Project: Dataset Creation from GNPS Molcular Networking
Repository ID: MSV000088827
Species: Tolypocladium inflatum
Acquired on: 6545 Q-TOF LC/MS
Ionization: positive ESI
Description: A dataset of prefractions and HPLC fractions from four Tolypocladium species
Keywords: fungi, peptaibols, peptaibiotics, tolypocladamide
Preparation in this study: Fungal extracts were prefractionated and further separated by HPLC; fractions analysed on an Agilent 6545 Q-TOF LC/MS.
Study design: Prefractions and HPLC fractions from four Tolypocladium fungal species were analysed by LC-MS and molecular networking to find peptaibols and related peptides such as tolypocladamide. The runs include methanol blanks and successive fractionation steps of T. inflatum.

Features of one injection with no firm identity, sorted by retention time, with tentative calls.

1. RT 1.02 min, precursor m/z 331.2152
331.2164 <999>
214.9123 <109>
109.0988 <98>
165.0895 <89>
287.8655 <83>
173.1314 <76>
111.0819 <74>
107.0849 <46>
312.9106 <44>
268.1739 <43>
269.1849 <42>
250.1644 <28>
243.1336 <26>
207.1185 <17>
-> Ion formula probably C23H27N2+. This scan alone may not settle the call.

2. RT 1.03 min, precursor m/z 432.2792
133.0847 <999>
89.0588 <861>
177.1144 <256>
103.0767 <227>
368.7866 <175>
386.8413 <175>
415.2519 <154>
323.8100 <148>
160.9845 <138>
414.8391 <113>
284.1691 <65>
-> Ion formula probably C18H42NO10+. This scan alone may not settle the call.

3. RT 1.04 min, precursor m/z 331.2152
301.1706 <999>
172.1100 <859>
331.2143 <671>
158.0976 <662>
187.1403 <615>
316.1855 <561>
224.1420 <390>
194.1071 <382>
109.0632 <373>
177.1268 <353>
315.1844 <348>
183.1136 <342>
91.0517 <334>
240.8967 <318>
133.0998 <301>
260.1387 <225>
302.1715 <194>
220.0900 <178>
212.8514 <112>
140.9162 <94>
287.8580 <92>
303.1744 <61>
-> Ion formula probably C23H27N2+. This scan alone may not settle the call. Much of the strong signal is not assigned to this ion.

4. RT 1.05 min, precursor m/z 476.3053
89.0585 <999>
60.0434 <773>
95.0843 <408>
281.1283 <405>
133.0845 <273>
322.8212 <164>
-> Ion formula probably C20H46NO11+.

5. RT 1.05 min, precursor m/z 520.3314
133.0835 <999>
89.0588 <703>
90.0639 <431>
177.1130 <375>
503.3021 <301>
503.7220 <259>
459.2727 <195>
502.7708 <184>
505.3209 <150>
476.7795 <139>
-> Composition C22H50NO12+; not identified further. This scan alone may not settle the call. Much of the strong signal is not assigned to this ion.

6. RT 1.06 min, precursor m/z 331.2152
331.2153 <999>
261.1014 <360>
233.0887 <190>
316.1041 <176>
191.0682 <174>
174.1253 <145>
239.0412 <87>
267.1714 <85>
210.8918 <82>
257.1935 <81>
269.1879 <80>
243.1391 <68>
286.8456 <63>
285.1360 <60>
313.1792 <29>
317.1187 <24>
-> Ion formula probably C23H27N2+. This scan alone may not settle the call. Much of the strong signal is not assigned to this ion.

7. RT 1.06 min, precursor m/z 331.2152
331.2153 <999> = precursor
301.1686 <787> = C21H21N2+ (C2H6 lost)
316.1911 <720> = C22H24N2+•
224.1439 <668> = C16H18N+ (C7H9N lost)
171.1017 <350>
188.0868 <300>
302.1703 <279>
136.0503 <185>
246.0574 <134>
307.0841 <104>
171.1382 <97>
196.8512 <52>
-> Likely formula C23H26N2 ([M+H]+, ion C23H27N2+). This scan alone may not settle the call. Confidence 0.74.
Possible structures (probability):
- CN(C)c1ccc(C=CC=CC2=[N+](C)c3ccccc3C2(C)C)cc1 as [M]+ 0.15
- Cc1ccc2c(c1)c1c3n2CCN(C(C)c2ccccc2)C3CCC1 as [M+H]+ 0.10
- CC1(C)C2=CC3(C)N(CN2c2ccccc21)c1ccccc1C3(C)C as [M+H]+ 0.08
- something else 0.67

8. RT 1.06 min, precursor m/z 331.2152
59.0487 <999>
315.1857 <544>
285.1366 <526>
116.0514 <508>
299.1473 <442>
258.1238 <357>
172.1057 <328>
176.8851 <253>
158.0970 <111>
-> Ion formula probably C23H27N2+. This scan alone may not settle the call. Much of the strong signal is not assigned to this ion.
